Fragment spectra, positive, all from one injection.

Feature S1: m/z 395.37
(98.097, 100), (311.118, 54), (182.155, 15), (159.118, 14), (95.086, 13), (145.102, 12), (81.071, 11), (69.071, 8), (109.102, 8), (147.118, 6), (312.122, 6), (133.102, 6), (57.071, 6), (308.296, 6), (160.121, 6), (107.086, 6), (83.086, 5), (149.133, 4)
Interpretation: Fragments with one fitting formula: 159.118 C12H15+, 147.118 C11H15+, 145.102 C11H13+, 133.102 C10H13+, 109.102 C8H13+, 107.086 C8H11+, 98.097 C6H12N+, 95.086 C7H11+, 81.071 C6H9+, 69.071 C5H9+, 57.071 C4H9+. No confident formula. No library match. Elutes at 479 s.

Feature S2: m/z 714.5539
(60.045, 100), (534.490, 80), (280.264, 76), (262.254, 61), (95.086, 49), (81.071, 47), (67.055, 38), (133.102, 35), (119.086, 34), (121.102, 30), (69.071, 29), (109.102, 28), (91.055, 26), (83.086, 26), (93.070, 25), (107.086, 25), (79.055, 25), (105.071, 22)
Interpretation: Fragments with one fitting formula: 133.102 C10H13+, 119.086 C9H11+, 109.102 C8H13+, 107.086 C8H11+, 105.071 C8H9+, 95.086 C7H11+, 93.070 C7H9+, 91.055 C7H7+, 83.086 C6H11+, 81.071 C6H9+, 79.055 C6H7+, 69.071 C5H9+, 67.055 C5H7+, 60.045 C2H6NO+. Often a marker: 91.055 (benzyl or tropylium); isomers are possible. No confident formula. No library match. Elutes at 481 s.

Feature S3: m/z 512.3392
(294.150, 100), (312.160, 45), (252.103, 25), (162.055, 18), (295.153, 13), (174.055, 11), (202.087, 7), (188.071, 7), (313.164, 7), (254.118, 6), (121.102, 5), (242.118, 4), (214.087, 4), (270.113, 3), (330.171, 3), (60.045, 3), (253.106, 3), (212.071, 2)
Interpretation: No confident formula. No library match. Elutes at 481 s.

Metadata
Organism: Euphorbiaceae
MS platform: Q-Exactive Plus
Preparation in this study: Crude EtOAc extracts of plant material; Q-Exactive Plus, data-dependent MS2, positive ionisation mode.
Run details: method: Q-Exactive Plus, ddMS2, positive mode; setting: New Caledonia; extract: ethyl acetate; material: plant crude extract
Data set: New Caledonian Euphorbiaceae part1
